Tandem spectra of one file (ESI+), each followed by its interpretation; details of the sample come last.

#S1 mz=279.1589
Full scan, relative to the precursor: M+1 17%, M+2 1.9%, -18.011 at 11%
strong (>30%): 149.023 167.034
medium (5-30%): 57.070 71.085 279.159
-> [M+H]+ of C16H22O4; best candidate, uncertain: MEHP, CCCCC(CC)COC(=O)c1ccccc1C(=O)O. Class: Benzene and substituted derivatives. Confidence 0.67. Retention 16.1 min. Collision energy 21.
Peak formulas, by exact mass: 279.159 = C16H23O4+ precursor | 167.034 = C8H7O4+ | 149.023 = C8H5O3+ | 71.085 = C5H11+ | 57.070 = C4H9+
Structure candidates for C16H22O4 [M+H]+, most likely first: MEHP, CCCCC(CC)COC(=O)c1ccccc1C(=O)O, p=67% | Octyl hydrogen phthalate, CCCCCCCCOC(=O)c1ccccc1C(=O)O, p=4% | something else, p=29%

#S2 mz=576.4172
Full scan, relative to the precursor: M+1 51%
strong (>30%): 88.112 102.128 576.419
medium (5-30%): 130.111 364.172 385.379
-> No confident formula. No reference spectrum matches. Retention 16.1 min. Collision energy 21.

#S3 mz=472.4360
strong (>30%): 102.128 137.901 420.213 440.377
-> Tentative composition C28H58NO4+. Some main peaks are unassigned, so the spectrum may be mixed. Retention 16.1 min. Collision energy 21.

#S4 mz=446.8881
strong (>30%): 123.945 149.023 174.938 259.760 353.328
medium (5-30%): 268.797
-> Likely inorganic or metal-containing ion. Confidence 0.65. Retention 16.0 min. Collision energy 21.

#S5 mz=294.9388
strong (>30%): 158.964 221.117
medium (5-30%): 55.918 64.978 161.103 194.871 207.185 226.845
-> Probably not a sample metabolite as such: salt cluster ion, C4O4F6Na3+. This scan alone may not settle the call. Confidence 0.93. Retention 16.1 min. Collision energy 21.

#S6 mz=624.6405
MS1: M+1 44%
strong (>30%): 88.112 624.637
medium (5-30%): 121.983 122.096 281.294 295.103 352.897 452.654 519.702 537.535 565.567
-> Precursor loses C3H9N to 565.567. Candidate ion formulas, none certain: C39H82N3O2+ (score 0.36, explains 56%). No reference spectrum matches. Retention 16.1 min. Collision energy 21.

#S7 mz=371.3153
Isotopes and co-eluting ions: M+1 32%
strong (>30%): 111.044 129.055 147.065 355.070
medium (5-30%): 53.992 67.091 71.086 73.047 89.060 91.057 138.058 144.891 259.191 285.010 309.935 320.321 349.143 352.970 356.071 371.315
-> The ion is C22H43O4+. This scan alone may not settle the call. Retention 16.2 min. Collision energy 21.

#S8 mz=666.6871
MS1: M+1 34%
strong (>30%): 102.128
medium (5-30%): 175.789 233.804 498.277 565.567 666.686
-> Candidate ion formulas, none certain: C42H88N3O2+ (score 0.30, explains 64%). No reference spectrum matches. Retention 16.1 min. Collision energy 21.

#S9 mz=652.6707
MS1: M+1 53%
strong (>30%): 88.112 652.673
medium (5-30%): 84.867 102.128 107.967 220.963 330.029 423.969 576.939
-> Candidate ion formulas, none certain: C41H86N3O2+ (score 0.24, explains 52%). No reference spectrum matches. Retention 16.1 min. Collision energy 21.

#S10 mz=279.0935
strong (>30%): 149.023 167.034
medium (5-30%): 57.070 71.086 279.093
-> Tentative composition C18H16OP+. This spectrum alone may not be enough to confirm it. Some main peaks are unassigned, so the spectrum may be mixed. The spectrum may be mixed. Retention 16.1 min. Collision energy 21.

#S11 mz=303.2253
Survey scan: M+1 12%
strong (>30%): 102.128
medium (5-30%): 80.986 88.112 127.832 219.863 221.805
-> No confident formula. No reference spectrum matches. Retention 16.1 min. Collision energy 21.

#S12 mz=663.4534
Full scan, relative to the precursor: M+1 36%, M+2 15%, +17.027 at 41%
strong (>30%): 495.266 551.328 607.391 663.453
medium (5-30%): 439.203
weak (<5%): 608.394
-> Likely Tris(2,4-di-tert-butylphenyl)phosphate, CC(C)(C)c1ccc(OP(=O)(Oc2ccc(C(C)(C)C)cc2C(C)(C)C)Oc2ccc(C(C)(C)C)cc2C(C)(C)C)c(C(C)(C)C)c1 (C42H63O4P, [M+H]+). Class: Organic phosphoric acids and derivatives. Confidence 0.81. Retention 16.1 min. Collision energy 21.
Peak formulas, by exact mass: 663.453 = C42H64O4P+ precursor | 607.391 = C38H56O4P+ (C4H8 lost) | 551.328 = C34H48O4P+ | 495.266 = C30H40O4P+ | 439.203 = C26H32O4P+
Structure candidates for C42H63O4P [M+H]+, most likely first: Tris(2,4-di-tert-butylphenyl)phosphate, CC(C)(C)c1ccc(OP(=O)(Oc2ccc(C(C)(C)C)cc2C(C)(C)C)Oc2ccc(C(C)(C)C)cc2C(C)(C)C)c(C(C)(C)C)c1, p=81% | something else, p=19%

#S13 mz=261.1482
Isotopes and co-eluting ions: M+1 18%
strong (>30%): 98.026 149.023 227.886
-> Tentative composition C16H21O3+. Retention 16.1 min. Collision energy 21.

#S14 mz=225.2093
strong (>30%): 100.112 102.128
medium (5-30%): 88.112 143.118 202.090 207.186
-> No confident formula. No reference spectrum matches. The spectrum may be mixed. Retention 16.1 min. Collision energy 21.

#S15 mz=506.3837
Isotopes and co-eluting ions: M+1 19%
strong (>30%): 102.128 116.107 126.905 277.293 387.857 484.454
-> Tentative composition C30H52NO5+. This scan alone may not settle the call. Some main peaks are unassigned, so the spectrum may be mixed. Retention 16.1 min. Collision energy 21.

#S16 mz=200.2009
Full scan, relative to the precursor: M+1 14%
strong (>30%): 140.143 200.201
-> Ion C12H26NO+, likely [M+H]+ of C12H25NO; structure open. Confidence 0.76. Retention 16.0 min. Collision energy 21.
Peak formulas, by exact mass: 200.201 = C12H26NO+ precursor | 140.143 = C9H18N+ (C3H8O lost)

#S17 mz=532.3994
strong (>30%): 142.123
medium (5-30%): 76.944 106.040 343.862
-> Tentative composition C32H54NO5+. This scan alone may not settle the call. Confidence 0.82. Retention 16.1 min. Collision energy 21.
Peak formulas, by exact mass: 142.123 = C8H16NO+ | 106.040 = C7H6O+•

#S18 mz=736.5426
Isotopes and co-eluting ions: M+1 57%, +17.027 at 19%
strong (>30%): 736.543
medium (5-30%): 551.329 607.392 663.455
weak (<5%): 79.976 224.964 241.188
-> Tentative composition C51H71NNaO+. This scan alone may not settle the call. Confidence 0.84. Retention 16.1 min. Collision energy 21.
Peak formulas, by exact mass: 736.543 = C51H71NNaO+ precursor | 663.455 = C47H60NaO+ (C4H11N lost) | 607.392 = C43H52NaO+ | 551.329 = C39H44NaO+

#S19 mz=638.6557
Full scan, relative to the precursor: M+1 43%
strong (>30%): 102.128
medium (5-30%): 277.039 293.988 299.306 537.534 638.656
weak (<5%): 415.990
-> Candidate ion formulas, none certain: C40H84N3O2+ (score 0.50, explains 69%). Assuming C40H84N3O2+: peaks explained: 537.534 C34H69N2O2+, 299.306 C18H39N2O+, 102.128 C6H16N+. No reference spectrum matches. Retention 16.1 min. Collision energy 21.

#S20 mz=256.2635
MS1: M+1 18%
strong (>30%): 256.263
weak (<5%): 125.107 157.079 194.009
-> The ion is C16H34NO+. May be an in-source fragment. Retention 16.1 min. Collision energy 21.

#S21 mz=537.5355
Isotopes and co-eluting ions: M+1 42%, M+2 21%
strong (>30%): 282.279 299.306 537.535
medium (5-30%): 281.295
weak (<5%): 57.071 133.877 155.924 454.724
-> Likely N-[2-(hexadecanoylamino)ethyl]hexadecanamide, CCCCCCCCCCCCCCCC(=O)NCCNC(=O)CCCCCCCCCCCCCCC or a close isomer (C34H68N2O2, [M+H]+). Class: Fatty Acyls. Confidence 0.72. Retention 16.1 min. Collision energy 21.
Peak formulas, by exact mass: 537.535 = C34H69N2O2+ precursor | 299.306 = C18H39N2O+ | 282.279 = C18H36NO+ | 281.295 = C18H37N2+
Structure candidates for C34H68N2O2 [M+H]+, most likely first: N-[2-(hexadecanoylamino)ethyl]hexadecanamide, CCCCCCCCCCCCCCCC(=O)NCCNC(=O)CCCCCCCCCCCCCCC, p=72% | 2-hexyl-N-[2-(2-hexyldecanoylamino)ethyl]decanamide, CCCCCCCCC(CCCCCC)C(=O)NCCNC(=O)C(CCCCCC)CCCCCCCC, p=4% | something else, p=24%

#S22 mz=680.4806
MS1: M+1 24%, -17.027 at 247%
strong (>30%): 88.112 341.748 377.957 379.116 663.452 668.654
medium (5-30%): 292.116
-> The ion is C42H67NO4P+. Another ion of the same compound would help confirm this. Some main peaks are unassigned, so the spectrum may be mixed. Retention 16.1 min. Collision energy 21.

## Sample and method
Sample origin: Homo sapiens; human cytomegalovirus
Acquired on: Thermo Orbitrap Exploris 240
Preparation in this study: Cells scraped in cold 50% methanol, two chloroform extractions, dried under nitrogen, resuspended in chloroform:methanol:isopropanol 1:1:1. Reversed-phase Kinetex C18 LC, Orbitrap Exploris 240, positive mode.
Time: 72 hours post infection
Strain: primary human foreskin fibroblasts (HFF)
Dose: 100 ug/mL
Method: positive mode, reversed phase C18
Material: cultured primary fibroblast cells
Treatment: HCMV infection with phosphonoacetic acid
Title: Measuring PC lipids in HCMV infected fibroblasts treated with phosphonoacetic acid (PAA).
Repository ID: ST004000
